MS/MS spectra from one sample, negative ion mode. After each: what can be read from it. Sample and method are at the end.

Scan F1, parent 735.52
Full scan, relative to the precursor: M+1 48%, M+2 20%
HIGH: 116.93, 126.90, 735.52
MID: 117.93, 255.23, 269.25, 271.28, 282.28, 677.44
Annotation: Tentative composition C39H76O10P-. A better scan would help confirm this. It comes off at 11.0 min.

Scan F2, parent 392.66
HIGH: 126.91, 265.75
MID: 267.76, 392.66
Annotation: Likely inorganic or metal-containing ion. A better scan would help confirm this. It comes off at 0.8 min.

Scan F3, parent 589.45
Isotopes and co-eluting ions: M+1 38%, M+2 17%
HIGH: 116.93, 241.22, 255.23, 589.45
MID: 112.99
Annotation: Tentative composition C36H61O6-. This ion alone may not settle the call. It comes off at 10.1 min.

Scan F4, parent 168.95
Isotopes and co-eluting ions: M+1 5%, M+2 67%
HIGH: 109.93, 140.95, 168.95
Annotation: C4H3Cl2O3-; most likely C4H4Cl2O3 as [M-H]-. No structure assigned. A better scan would help confirm this. It comes off at 0.7 min.

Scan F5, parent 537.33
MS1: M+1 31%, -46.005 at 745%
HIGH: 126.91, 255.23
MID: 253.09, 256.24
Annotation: Tentative composition C26H49O11-. This ion alone may not settle the call. It comes off at 8.0 min.

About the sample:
Sample origin: Asparagopsis taxiformis
Instrument: Bruker timsTOF
Time: Summer
Material: gametophyte thalli
Sampling year: 2022
Extract: crude extract
This injection: site: Shikmona
Title: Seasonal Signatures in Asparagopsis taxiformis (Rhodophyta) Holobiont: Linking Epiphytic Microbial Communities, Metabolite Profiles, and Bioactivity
